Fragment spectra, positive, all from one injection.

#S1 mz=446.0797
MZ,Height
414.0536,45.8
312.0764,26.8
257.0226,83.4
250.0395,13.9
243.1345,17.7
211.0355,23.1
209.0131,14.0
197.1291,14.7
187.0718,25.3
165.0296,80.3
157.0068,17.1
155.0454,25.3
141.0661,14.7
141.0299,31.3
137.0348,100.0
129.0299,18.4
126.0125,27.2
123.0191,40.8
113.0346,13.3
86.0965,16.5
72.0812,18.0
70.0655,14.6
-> Neutral losses: CH4O to 414.0536. Small ions: 155.0454 C6H7N2O3+, 141.0661 C6H9N2O2+, 141.0299 C5H5N2O3+, 123.0191 C5H3N2O2+, 113.0346 C4H5N2O2+, 86.0965 C5H12N+, 72.0812 C4H10N+, 70.0655 C4H8N+. Often a marker: 86.0965 (leucine or isoleucine immonium); isomers are possible. Formula candidates: C15H20N5O7S2+ (score 0.37, explains 100%). RT 1.5 min.

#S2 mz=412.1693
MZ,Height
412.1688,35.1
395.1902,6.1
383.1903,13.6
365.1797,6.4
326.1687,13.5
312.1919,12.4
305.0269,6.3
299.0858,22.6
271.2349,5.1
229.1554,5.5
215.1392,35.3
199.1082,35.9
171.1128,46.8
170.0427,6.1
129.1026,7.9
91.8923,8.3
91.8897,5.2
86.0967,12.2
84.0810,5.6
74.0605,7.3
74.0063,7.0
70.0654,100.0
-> [M+Na]+ of C16H27N3O8; a weak lead is Glu-Glu-Leu, CC(C)CC(NC(=O)C(CCC(=O)O)NC(=O)C(N)CCC(=O)O)C(=O)O or something close to it. Another ion of the same compound would help confirm this. Confidence 0.51. RT 1.3 min.
Peak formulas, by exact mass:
- 70.0654 = C4H8N+
- 74.0605 = C3H8NO+
- 84.0810 = C5H10N+
- 86.0967 = C5H12N+
- 129.1026 = C6H13N2O+
- 170.0427 = C5H9NNaO4+
- 171.1128 = C8H15N2O2+
- 199.1082 = C9H15N2O3+
- 215.1392 = C10H19N2O3+ loss of C6H8NNaO5
- 229.1554 = C11H21N2O3+ loss of C5H6NNaO5
- 299.0858 = C10H16N2NaO7+ loss of C6H11NO
- 326.1687 = C13H25N3NaO5+ loss of C3H2O3
- 412.1688 = C16H27N3NaO8+ (precursor)

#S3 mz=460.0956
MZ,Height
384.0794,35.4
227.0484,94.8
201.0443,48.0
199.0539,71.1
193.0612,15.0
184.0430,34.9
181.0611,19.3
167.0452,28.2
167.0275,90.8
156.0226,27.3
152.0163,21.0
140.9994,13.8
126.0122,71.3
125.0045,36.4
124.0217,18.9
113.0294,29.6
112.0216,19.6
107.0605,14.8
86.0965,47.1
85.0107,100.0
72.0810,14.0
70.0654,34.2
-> C16H22N5O7S2+; most likely C16H21N5O7S2 as [M+H]+. No structure assigned. Confidence 0.87. RT 2.7 min.
Peak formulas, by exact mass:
- 70.0654 = C4H8N+
- 72.0810 = C4H10N+
- 85.0107 = C4H5S+
- 86.0965 = C5H12N+
- 107.0605 = C6H7N2+
- 112.0216 = C5H6NS+
- 124.0217 = C6H6NS+
- 125.0045 = C4H3N3S+•
- 126.0122 = C4H4N3S+
- 140.9994 = C4H3N3OS+•
- 152.0163 = C7H6NOS+
- 156.0226 = C5H6N3OS+
- 167.0275 = C7H7N2OS+
- 167.0452 = C7H7N2O3+
- 181.0611 = C8H9N2O3+
- 184.0430 = C8H10NO2S+
- 193.0612 = C9H9N2O3+
- 227.0484 = C9H11N2O3S+
- 384.0794 = C14H18N5O4S2+ loss of C2H4O3

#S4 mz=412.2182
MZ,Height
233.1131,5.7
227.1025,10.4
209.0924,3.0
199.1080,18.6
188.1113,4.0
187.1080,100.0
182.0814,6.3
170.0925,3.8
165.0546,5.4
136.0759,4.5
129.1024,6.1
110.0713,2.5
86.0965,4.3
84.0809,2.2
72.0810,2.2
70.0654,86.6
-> C18H30N5O6+; most likely C18H29N5O6 as [M+H]+. No structure assigned. Confidence 0.73. RT 0.3 min.
Peak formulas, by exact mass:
- 70.0654 = C4H8N+
- 86.0965 = C5H12N+
- 129.1024 = C6H13N2O+
- 136.0759 = C8H10NO+
- 165.0546 = C9H9O3+
- 182.0814 = C9H12NO3+
- 187.1080 = C8H15N2O3+
- 199.1080 = C9H15N2O3+
- 227.1025 = C10H15N2O4+ loss of C8H15N3O2
- 233.1131 = C9H17N2O5+ loss of C9H13N3O

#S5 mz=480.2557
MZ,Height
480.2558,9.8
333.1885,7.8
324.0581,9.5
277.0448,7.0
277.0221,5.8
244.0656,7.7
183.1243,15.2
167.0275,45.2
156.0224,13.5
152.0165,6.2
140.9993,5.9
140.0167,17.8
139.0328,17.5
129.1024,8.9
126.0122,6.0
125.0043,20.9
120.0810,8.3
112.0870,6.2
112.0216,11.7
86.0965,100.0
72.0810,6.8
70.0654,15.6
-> C21H34N7O6+; most likely C21H33N7O6 as [M+H]+. No structure assigned. A better scan would help confirm this. Confidence 0.90. RT 0.8 min.
Ranked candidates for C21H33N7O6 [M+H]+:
- CC(NC(=O)C(N)CCCNC(=N)N)C(=O)NC(CO)C(=O)NC(Cc1ccccc1)C(=O)O (in silico) 0.18
- not listed 0.82
Peak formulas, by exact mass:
- 70.0654 = C4H8N+
- 72.0810 = C4H10N+
- 86.0965 = C5H12N+
- 112.0870 = C5H10N3+
- 120.0810 = C8H10N+
- 129.1024 = C6H13N2O+
- 183.1243 = C8H15N4O+
- 277.0448 = C12H9N2O6+
- 333.1885 = C12H25N6O5+ loss of C9H9NO
- 480.2558 = C21H34N7O6+ (precursor)

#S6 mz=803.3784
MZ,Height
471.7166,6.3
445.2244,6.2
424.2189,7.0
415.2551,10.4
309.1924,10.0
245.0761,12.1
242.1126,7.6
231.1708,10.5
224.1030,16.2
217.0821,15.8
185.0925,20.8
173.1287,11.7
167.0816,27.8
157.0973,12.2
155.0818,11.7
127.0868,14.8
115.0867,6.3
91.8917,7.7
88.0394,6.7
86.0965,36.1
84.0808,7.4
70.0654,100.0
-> C33H55N8O15+; most likely C33H54N8O15 as [M+H]+. No structure assigned. Confidence 0.76. RT 2.5 min.
Peak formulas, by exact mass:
- 70.0654 = C4H8N+
- 84.0808 = C5H10N+
- 86.0965 = C5H12N+
- 88.0394 = C3H6NO2+
- 115.0867 = C5H11N2O+
- 127.0868 = C6H11N2O+
- 155.0818 = C7H11N2O2+
- 157.0973 = C7H13N2O2+
- 167.0816 = C8H11N2O2+
- 173.1287 = C8H17N2O2+
- 185.0925 = C8H13N2O3+
- 217.0821 = C8H13N2O5+
- 224.1030 = C10H14N3O3+
- 231.1708 = C11H23N2O3+
- 245.0761 = C9H13N2O6+
- 309.1924 = C15H25N4O3+
- 445.2244 = C14H33N6O10+

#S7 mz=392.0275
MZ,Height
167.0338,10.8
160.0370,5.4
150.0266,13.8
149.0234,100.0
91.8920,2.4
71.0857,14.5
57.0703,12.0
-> [M+K]+ of C15H13F2N3O3S; best candidate, uncertain: 4'-O-Demethyl pantoprazole sulfide, COc1c(CSc2nc3ccc(OC(F)F)cc3[nH]2)[nH]ccc1=O. Another ion of the same compound would help confirm this. Confidence 0.61. RT 3.3 min.
Peak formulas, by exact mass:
- 57.0703 = C4H9+
- 71.0857 = C5H11+
- 167.0338 = C6H9F2OS+

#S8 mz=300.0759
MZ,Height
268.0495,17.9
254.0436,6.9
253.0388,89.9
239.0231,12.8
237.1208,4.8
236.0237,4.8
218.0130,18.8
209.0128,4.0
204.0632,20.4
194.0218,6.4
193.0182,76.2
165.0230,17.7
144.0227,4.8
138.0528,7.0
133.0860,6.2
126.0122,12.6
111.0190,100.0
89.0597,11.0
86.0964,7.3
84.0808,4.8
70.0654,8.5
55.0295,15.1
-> C10H14N5O4S+; most likely C10H13N5O4S as [M+H]+. No structure assigned. Confidence 0.77. RT 0.7 min.
Peak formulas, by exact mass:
- 55.0295 = C2H3N2+
- 70.0654 = C4H8N+
- 84.0808 = C5H10N+
- 89.0597 = C4H9O2+
- 111.0190 = C4H3N2O2+ loss of C6H11N3O2S
- 126.0122 = C4H4N3S+ loss of C6H10N2O4
- 144.0227 = C4H6N3OS+ loss of C6H8N2O3
- 165.0230 = C6H5N4S+ loss of C4H9NO4
- 193.0182 = C7H5N4OS+ loss of C3H9NO3
- 236.0237 = C8H6N5O2S+ loss of C2H8O2
- 239.0231 = C8H7N4O3S+ loss of C2H7NO
- 253.0388 = C9H9N4O3S+ loss of CH5NO
- 268.0495 = C9H10N5O3S+ loss of CH4O

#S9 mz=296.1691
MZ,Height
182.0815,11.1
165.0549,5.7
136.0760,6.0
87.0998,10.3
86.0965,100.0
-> Small ions: 136.0760 C8H10NO+, 86.0965 C5H12N+. Often a marker: 86.0965 (leucine or isoleucine immonium); isomers are possible. RT 1.4 min.

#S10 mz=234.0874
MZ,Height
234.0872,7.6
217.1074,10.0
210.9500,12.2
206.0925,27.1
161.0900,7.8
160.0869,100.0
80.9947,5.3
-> C11H12N3O3+; most likely C11H11N3O3 as [M+H]+. No structure assigned. Confidence 0.72. RT 2.5 min.
Peak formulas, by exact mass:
- 160.0869 = C9H10N3+ loss of C2H2O3
- 206.0925 = C10H12N3O2+ loss of CO
- 234.0872 = C11H12N3O3+ (precursor)

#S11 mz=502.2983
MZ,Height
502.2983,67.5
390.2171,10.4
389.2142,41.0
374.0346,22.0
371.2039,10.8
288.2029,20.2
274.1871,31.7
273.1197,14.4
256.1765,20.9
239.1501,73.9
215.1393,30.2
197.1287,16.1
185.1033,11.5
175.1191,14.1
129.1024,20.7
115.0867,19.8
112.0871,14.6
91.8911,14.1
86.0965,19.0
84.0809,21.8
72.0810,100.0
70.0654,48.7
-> Small ions: 129.1024 C6H13N2O+, 115.0867 C5H11N2O+, 112.0871 C5H10N3+, 86.0965 C5H12N+, 84.0809 C5H10N+, 72.0810 C4H10N+, 70.0654 C4H8N+. Often a marker: 86.0965 (leucine or isoleucine immonium), 84.0809 (lysine or pipecolate immonium), 70.0654 (proline immonium); isomers are possible. RT 0.8 min.

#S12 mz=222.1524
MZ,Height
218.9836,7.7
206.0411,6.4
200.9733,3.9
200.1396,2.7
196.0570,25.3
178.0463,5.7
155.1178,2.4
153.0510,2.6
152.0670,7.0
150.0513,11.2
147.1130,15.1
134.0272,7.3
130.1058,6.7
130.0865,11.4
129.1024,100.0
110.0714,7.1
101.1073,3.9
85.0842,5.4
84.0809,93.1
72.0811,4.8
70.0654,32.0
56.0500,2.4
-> Unknown. RT 0.2 min.

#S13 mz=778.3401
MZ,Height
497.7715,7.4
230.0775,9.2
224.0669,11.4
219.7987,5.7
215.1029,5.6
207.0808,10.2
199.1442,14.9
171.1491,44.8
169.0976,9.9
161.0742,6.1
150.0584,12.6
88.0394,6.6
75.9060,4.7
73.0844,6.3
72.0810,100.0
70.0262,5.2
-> Small ions: 171.1491 C9H19N2O+, 169.0976 C8H13N2O2+, 88.0394 C3H6NO2+, 72.0810 C4H10N+. RT 1.5 min.

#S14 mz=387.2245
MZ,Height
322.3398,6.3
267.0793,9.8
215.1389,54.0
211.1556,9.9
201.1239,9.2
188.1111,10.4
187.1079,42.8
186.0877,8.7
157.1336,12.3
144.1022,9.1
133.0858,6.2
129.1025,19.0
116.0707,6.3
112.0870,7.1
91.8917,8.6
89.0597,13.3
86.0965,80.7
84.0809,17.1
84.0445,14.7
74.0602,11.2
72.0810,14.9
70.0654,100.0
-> Small ions: 157.1336 C8H17N2O+, 144.1022 C7H14NO2+, 133.0858 C6H13O3+, 129.1025 C6H13N2O+, 116.0707 C5H10NO2+, 112.0870 C5H10N3+, 89.0597 C4H9O2+, 86.0965 C5H12N+, 84.0809 C5H10N+, 84.0445 C4H6NO+, 74.0602 C3H8NO+, 72.0810 C4H10N+, 70.0654 C4H8N+. Often a marker: 86.0965 (leucine or isoleucine immonium), 84.0809 (lysine or pipecolate immonium), 70.0654 (proline immonium); isomers are possible. RT 0.7 min.

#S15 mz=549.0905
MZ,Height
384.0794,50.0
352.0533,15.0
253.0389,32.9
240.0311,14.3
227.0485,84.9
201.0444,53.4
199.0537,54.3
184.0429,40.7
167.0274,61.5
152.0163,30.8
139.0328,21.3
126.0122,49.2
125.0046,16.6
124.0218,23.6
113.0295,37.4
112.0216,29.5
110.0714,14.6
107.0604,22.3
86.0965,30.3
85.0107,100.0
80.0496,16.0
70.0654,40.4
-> Small ions: 110.0714 C5H8N3+, 107.0604 C6H7N2+, 86.0965 C5H12N+, 80.0496 C5H6N+, 70.0654 C4H8N+. Often a marker: 86.0965 (leucine or isoleucine immonium), 70.0654 (proline immonium); isomers are possible. RT 2.2 min.

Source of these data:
Organism or sample type: Homo sapiens
Acquired on: Q Exactive
Study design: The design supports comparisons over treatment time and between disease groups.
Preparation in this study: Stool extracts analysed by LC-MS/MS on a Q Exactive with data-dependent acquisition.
This injection: clinical group: inflammatory bowel disease; material: feces; time: week 2
Dataset: Untargeted Metabolomics Samples UCSD
Tags: untargeted metabolomics, LCMS
